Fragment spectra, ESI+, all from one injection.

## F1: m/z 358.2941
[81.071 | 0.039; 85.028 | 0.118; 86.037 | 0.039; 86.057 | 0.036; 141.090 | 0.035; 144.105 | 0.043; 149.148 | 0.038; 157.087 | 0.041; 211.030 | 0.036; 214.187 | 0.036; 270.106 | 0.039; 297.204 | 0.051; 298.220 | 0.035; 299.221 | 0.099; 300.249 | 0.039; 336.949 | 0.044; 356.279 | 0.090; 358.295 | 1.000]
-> Neutral losses: C3H9N to 299.221. Ion formula probably C20H40NO4+. A better scan would help confirm this. Retention time: 5.1 min.

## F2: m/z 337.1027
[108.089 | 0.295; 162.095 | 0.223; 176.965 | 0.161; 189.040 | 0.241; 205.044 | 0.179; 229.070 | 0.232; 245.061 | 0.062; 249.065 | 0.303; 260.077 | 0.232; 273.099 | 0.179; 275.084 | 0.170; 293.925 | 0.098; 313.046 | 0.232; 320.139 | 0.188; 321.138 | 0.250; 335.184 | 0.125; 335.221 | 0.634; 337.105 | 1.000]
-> Composition C18H18NaO5+; not identified further. This ion alone may not settle the call. Some main peaks are unassigned, so the spectrum may be mixed. Retention time: 4.9 min.

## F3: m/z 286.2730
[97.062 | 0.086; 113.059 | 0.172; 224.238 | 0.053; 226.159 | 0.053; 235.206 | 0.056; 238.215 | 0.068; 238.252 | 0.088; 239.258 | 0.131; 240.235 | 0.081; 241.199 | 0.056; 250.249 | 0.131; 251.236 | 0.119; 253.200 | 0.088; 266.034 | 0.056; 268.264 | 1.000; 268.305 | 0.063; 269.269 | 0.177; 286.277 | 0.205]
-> Neutral losses: H2O to 268.264, H2O + NH3 to 251.236. Ion C17H36NO2+, likely [M+H]+ of C17H35NO2; structure open. Retention time: 5.2 min.

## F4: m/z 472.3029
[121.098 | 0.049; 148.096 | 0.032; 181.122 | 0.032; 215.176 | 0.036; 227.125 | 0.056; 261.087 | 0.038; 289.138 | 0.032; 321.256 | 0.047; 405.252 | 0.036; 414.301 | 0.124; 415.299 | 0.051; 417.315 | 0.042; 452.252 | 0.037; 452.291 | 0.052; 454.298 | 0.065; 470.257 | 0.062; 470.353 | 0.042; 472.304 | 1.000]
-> [M+Na]+ of C26H43NO5; probably Glycoursodeoxycholic acid, CC(CCC(=O)NCC(=O)O)C1CCC2C3C(O)CC4CC(O)CCC4(C)C3CCC12C or a near isomer. Likely class: Steroids and steroid derivatives. This ion alone may not settle the call. Retention time: 4.8 min.

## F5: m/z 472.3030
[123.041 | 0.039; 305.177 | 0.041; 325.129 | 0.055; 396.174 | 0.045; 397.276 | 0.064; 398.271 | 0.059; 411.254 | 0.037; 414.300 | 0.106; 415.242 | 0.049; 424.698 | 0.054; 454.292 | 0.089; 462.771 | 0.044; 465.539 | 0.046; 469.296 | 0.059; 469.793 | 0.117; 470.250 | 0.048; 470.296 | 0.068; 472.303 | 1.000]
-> Neutral losses: H2O to 454.292. Composition C26H43NNaO5+; not identified further. This ion alone may not settle the call. Retention time: 4.8 min.

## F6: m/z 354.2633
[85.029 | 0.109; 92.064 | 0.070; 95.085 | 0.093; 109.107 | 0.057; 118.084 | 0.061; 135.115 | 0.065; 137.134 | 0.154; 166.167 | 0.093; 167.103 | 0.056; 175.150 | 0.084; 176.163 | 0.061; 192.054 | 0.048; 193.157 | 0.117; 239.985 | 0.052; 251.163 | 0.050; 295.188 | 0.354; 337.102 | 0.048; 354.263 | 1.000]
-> Neutral losses: C3H9N to 295.188. A weak lead: CAR 13:2, C20H35NO4, [M+H]+. Retention time: 4.7 min.

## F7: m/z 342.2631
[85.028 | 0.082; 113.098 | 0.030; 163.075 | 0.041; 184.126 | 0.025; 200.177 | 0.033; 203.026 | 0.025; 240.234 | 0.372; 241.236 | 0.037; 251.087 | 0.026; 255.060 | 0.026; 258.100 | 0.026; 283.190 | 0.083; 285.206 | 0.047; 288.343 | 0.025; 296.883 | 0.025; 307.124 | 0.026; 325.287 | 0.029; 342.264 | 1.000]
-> Neutral losses: C3H9N to 283.190. Ion formula probably C19H36NO4+. Retention time: 4.8 min.

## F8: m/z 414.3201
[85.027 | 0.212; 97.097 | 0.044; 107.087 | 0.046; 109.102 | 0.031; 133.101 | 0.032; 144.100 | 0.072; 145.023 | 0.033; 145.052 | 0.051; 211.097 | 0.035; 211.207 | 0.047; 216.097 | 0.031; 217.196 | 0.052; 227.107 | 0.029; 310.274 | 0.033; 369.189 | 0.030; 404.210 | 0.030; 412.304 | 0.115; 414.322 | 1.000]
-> Ion formula probably C23H44NO5+. A better scan would help confirm this. Retention time: 5.1 min.

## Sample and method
Organism or sample type: Homo sapiens
Instrument: maXis
Sample metadata: method: reverse phase C18, positive ESI, Maxis Impact II; clinical group: healthy; material: skin swab, armpit; time: Week 5
Project: Lululemon clothes study
